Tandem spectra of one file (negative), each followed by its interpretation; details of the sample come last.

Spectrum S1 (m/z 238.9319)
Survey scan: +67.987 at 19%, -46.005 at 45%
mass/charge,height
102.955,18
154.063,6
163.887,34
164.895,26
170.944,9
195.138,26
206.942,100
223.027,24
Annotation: Likely inorganic or metal-containing ion. RT = 36.4 min Collision energy 21.5.

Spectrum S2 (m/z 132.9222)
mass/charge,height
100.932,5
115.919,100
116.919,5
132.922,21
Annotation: Likely inorganic or metal-containing ion. This scan alone may not settle the call. RT = 36.4 min Collision energy 21.5.

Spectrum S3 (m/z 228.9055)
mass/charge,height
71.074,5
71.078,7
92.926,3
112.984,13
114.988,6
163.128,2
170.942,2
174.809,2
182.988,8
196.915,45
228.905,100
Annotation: Likely inorganic or metal-containing ion. RT = 36.5 min Collision energy 21.5.

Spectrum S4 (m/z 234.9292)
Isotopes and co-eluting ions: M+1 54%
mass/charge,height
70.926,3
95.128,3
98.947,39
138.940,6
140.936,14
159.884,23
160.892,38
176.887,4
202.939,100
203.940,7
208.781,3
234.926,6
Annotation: Likely inorganic or metal-containing ion. RT = 36.4 min Collision energy 21.5.

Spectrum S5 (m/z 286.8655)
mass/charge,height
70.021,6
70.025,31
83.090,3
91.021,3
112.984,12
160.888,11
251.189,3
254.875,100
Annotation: Likely inorganic or metal-containing ion. This scan alone may not settle the call. RT = 36.4 min Collision energy 21.5.

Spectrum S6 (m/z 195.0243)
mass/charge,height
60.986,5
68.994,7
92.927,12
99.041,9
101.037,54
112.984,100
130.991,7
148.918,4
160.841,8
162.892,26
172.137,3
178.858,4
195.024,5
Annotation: Likely inorganic or metal-containing ion. The spectrum may be mixed. RT = 36.5 min Collision energy 21.5.

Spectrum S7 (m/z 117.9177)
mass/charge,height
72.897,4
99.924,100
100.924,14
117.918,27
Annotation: Likely inorganic or metal-containing ion. This scan alone may not settle the call. The spectrum may be mixed. RT = 36.4 min Collision energy 21.5.

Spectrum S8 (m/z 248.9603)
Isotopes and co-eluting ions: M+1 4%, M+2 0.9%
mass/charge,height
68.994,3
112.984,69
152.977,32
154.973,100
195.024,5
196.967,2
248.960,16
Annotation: Likely inorganic or metal-containing ion. RT = 36.5 min Collision energy 21.5.

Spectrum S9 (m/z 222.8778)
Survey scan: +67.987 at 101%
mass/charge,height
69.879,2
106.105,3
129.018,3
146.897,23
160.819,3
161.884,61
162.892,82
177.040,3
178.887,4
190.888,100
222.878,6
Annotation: Likely inorganic or metal-containing ion. RT = 36.5 min Collision energy 21.5.

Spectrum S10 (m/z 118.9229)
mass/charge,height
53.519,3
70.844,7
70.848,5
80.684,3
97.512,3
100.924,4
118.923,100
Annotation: Likely inorganic or metal-containing ion. This scan alone may not settle the call. The spectrum may be mixed. RT = 36.4 min Collision energy 21.5.

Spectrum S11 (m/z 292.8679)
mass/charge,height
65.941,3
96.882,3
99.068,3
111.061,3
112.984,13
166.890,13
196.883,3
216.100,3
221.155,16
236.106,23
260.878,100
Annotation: Likely inorganic or metal-containing ion. RT = 36.4 min Collision energy 21.5.

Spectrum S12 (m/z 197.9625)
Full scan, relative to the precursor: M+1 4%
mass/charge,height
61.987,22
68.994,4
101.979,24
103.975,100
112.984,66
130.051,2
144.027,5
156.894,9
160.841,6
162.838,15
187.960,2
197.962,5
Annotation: Likely inorganic or metal-containing ion. RT = 36.4 min Collision energy 21.5.

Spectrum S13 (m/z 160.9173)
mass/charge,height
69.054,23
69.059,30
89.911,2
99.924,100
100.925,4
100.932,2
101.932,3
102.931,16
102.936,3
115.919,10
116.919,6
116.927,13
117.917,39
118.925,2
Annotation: Likely inorganic or metal-containing ion. The spectrum may be mixed. RT = 36.4 min Collision energy 21.5.

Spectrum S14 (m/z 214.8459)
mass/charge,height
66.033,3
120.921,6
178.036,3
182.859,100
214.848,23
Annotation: Likely inorganic or metal-containing ion. The spectrum may be mixed. RT = 36.4 min Collision energy 21.5.

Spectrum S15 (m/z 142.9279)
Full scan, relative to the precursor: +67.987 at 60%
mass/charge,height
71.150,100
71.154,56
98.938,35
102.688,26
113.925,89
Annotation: Likely inorganic or metal-containing ion. This scan alone may not settle the call. RT = 36.5 min Collision energy 21.5.

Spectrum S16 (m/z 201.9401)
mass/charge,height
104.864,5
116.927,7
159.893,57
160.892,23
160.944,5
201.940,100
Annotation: Likely inorganic or metal-containing ion. RT = 36.4 min Collision energy 21.5.

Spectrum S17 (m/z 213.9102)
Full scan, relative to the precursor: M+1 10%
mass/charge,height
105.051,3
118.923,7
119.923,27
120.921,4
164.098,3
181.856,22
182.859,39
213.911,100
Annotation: Likely inorganic or metal-containing ion. RT = 36.4 min Collision energy 21.5.

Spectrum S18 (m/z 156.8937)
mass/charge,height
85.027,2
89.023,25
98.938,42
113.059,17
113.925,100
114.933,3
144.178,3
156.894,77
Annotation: Likely inorganic or metal-containing ion. The spectrum may be mixed. RT = 36.5 min Collision energy 21.5.

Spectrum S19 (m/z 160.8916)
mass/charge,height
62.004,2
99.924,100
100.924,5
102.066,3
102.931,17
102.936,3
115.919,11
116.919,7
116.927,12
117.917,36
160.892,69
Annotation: Likely inorganic or metal-containing ion. The spectrum may be mixed. RT = 36.4 min Collision energy 21.5.

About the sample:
Organism: Solanum lycopersicum
Instrument: Thermo Q Exactive Plus Orbitrap
Study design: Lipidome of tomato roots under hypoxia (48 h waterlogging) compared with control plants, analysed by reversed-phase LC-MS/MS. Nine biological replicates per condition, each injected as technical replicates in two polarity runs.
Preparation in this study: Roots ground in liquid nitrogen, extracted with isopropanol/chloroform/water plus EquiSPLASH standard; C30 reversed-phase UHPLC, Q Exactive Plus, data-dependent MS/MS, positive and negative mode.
Method: C30 reversed phase, negative mode
Strain: Moneymaker
Extract: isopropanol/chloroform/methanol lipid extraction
Treatment: hypoxia (48 h waterlogging)
Material: roots
Title: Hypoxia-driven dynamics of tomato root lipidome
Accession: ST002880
